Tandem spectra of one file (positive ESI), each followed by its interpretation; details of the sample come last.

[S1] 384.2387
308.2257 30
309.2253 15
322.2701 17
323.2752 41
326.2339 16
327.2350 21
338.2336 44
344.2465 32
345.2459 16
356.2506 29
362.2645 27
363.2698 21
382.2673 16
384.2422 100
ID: Precursor loses CH2O2 to 338.2336. It comes off at 641 s.

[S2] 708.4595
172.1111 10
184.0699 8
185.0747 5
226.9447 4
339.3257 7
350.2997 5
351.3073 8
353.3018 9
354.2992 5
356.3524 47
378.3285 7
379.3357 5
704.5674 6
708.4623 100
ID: Tentative composition C39H67NO8P+. A better scan would help confirm this. It comes off at 772 s.
Fragment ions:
m/z 708.4623 C39H67NO8P+ (precursor)
m/z 356.3524 C22H46NO2+
m/z 354.2992 C21H40NO3+
m/z 353.3018 C22H41O3+
m/z 351.3073 C26H39+
m/z 339.3257 C22H43O2+
m/z 172.1111 C12H14N+

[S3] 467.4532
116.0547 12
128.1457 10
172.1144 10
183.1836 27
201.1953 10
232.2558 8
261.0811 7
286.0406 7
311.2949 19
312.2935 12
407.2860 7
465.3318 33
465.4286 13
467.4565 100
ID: No annotation. It comes off at 773 s.

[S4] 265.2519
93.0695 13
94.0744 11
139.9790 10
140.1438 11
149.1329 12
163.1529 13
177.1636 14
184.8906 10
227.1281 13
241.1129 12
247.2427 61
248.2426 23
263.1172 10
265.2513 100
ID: Composition C18H33O+; not identified further. A better scan would help confirm this. It comes off at 619 s.

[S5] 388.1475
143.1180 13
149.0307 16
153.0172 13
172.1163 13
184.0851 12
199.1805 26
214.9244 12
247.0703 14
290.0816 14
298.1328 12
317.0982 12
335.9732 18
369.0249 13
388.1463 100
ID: Composition C18H27N3NaOS2+; not identified further. This ion alone may not settle the call. It comes off at 570 s.

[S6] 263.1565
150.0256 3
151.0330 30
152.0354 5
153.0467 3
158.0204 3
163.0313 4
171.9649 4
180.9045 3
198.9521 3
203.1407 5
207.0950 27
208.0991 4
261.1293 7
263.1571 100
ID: C15H23N2S+; most likely C15H22N2S as [M+H]+. No structure assigned. Likely class: Benzothiazoles. A better scan would help confirm this. It comes off at 558 s.
Ranked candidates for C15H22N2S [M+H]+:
0.37 N,N-dibutyl-1,3-benzothiazol-2-amine, CCCCN(CCCC)c1nc2ccccc2s1
0.03 N,N-bis(2-methylpropyl)-1,3-benzothiazol-2-amine, CC(C)CN(CC(C)C)c1nc2ccccc2s1
0.60 not listed
Fragment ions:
m/z 263.1571 C15H23N2S+ (precursor)
m/z 207.0950 C11H15N2S+ loss of C4H8
m/z 163.0313 C8H7N2S+ loss of C7H16
m/z 153.0467 C7H9N2S+ loss of C8H14
m/z 151.0330 C7H7N2S+ loss of C8H16

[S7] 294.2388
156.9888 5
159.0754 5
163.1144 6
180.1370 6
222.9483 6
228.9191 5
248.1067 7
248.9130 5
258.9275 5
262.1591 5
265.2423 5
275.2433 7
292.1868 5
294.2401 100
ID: Tentative composition C16H33NNaO2+. This ion alone may not settle the call. It comes off at 564 s.

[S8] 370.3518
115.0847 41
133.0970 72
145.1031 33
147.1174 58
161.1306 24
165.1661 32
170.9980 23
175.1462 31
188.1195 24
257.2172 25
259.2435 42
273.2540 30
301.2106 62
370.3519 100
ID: Fragments with one fitting formula: 115.0847 C5H11N2O+. It comes off at 741 s.

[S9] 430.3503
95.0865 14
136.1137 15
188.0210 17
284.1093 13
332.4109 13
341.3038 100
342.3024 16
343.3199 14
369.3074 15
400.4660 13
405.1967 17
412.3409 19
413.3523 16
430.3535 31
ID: Ranked ion formulas (unconfirmed): C24H48NO5+ 0.54. Top candidate: [M+H]+ of C24H47NO5. Under C24H48NO5+: assigned ions: 412.3409 C24H46NO4+, 343.3199 C21H43O3+, 342.3024 C20H40NO3+, 341.3038 C21H41O3+, 136.1137 C9H14N+, 95.0865 C7H11+. It comes off at 616 s.

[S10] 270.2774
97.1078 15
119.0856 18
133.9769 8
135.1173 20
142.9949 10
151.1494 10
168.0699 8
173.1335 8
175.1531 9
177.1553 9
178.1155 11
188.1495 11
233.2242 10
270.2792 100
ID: No confident match or formula. It comes off at 740 s.

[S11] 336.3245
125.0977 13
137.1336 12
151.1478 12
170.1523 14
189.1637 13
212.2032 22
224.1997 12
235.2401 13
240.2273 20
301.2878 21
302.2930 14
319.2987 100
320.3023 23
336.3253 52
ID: Tentative composition C22H42NO+. A better scan would help confirm this. It comes off at 765 s.
Fragment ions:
m/z 336.3253 C22H42NO+ (precursor)
m/z 319.2987 C22H39O+ loss of NH3
m/z 301.2878 C22H37+ loss of H2O + NH3
m/z 235.2401 C17H31+ loss of C5H11NO
m/z 224.1997 C14H26NO+ loss of C8H16
m/z 170.1523 C10H20NO+ loss of C12H22
m/z 151.1478 C11H19+ loss of C11H23NO
m/z 137.1336 C10H17+ loss of C12H25NO
m/z 125.0977 C8H13O+

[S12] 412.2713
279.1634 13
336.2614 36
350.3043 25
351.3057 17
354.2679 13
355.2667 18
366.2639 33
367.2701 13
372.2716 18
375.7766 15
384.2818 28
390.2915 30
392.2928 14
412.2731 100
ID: Precursor loses CH2O2 to 366.2639. It comes off at 721 s.

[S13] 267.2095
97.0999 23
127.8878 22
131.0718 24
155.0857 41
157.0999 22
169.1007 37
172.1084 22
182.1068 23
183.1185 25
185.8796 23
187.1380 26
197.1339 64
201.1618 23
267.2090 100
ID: Tentative composition C20H27+. A better scan would help confirm this. Some main peaks are unassigned, so the spectrum may be mixed. It comes off at 627 s.

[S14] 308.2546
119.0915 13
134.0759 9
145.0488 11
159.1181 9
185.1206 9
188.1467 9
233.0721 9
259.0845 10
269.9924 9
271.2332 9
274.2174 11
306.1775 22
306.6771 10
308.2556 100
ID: Tentative composition C17H35NNaO2+. This ion alone may not settle the call. It comes off at 605 s.

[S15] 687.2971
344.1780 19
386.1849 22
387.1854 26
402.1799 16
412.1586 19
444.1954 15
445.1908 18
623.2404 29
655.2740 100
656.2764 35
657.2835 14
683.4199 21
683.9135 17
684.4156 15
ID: Precursor loses CH2O to 657.2835. It comes off at 591 s.

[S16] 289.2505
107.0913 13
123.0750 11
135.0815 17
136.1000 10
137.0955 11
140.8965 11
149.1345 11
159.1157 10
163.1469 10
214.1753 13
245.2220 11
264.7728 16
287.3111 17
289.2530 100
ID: Composition C20H33O+; not identified further. A better scan would help confirm this. It comes off at 736 s.

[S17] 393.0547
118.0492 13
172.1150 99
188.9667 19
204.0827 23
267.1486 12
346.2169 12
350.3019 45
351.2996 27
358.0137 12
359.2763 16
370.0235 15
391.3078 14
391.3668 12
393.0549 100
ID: Precursor loses H2O + NH3 to 358.0137. Fragments with one fitting formula: 118.0492 C4H8NO3+. It comes off at 723 s.

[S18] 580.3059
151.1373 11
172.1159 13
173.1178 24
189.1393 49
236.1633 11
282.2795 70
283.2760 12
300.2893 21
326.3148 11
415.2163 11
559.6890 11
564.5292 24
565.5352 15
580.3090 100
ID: Unassigned. It comes off at 760 s.

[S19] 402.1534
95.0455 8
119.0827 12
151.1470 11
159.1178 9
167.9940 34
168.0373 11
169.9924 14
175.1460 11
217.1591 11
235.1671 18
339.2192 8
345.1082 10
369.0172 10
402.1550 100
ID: Ranked ion formulas (unconfirmed): C16H24N3O9+ 0.10. It comes off at 612 s.

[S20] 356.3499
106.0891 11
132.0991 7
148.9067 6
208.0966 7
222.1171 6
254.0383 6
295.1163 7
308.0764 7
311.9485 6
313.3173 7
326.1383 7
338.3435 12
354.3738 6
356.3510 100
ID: Tentative composition C22H46NO2+. A better scan would help confirm this. It comes off at 561 s.

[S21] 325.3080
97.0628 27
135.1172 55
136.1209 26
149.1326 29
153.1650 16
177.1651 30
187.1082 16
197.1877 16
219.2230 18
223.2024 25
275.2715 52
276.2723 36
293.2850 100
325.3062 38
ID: Tentative composition C21H41O2+. A better scan would help confirm this. It comes off at 763 s.
Fragment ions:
m/z 325.3062 C21H41O2+ (precursor)
m/z 293.2850 C20H37O+ loss of CH4O
m/z 275.2715 C20H35+ loss of CH6O2
m/z 197.1877 C13H25O+ loss of C8H16O
m/z 177.1651 C13H21+ loss of C8H20O2
m/z 153.1650 C11H21+ loss of C10H20O2
m/z 149.1326 C11H17+ loss of C10H24O2
m/z 135.1172 C10H15+ loss of C11H26O2
m/z 97.0628 C6H9O+

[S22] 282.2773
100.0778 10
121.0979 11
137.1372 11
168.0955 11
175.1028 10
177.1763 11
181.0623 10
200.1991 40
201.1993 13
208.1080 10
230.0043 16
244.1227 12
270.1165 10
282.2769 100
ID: Tentative composition C18H36NO+. A better scan would help confirm this. It comes off at 677 s.

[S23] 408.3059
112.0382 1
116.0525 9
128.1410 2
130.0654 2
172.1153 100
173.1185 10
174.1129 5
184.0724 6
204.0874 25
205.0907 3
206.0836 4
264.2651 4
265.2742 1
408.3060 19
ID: Ranked ion formulas (unconfirmed): C23H42N3OS+ 0.12. It comes off at 775 s.

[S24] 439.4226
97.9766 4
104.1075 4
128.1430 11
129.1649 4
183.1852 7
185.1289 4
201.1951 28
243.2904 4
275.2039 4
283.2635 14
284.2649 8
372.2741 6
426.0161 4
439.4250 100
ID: Fragments with one fitting formula: 129.1649 C9H21+, 128.1430 C8H18N+, 104.1075 C5H14NO+. It comes off at 722 s.

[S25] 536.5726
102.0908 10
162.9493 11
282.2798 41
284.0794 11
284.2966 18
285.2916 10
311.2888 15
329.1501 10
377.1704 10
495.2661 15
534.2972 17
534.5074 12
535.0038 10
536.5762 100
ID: Tentative composition C36H74NO+. The call may need more than this one scan. It comes off at 771 s.

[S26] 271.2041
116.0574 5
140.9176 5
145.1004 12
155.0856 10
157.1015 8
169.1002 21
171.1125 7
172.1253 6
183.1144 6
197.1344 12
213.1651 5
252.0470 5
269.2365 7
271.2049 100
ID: Tentative composition C19H27O+. A better scan would help confirm this. It comes off at 680 s.

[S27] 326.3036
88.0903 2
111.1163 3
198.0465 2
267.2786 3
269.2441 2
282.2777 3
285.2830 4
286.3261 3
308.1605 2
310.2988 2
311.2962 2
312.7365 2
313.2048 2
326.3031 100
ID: Tentative composition C20H40NO2+. A better scan would help confirm this. It comes off at 743 s.

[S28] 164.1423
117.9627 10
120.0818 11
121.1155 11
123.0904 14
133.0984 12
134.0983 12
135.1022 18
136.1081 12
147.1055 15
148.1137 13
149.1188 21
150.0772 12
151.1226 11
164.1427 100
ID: Tentative composition C11H18N+. A better scan would help confirm this. It comes off at 721 s.

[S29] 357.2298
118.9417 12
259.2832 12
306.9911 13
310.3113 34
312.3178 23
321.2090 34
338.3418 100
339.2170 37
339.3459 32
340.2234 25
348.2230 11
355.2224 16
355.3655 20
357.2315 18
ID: Precursor loses H2O to 339.2170, 2 H2O to 321.2090. It comes off at 619 s.

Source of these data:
Source given for the study: mixed oral bacterial isolates
Acquired on: maXis
Preparation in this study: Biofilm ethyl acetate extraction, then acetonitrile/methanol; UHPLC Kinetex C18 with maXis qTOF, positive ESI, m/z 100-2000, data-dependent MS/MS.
Material: biofilm extract
Project: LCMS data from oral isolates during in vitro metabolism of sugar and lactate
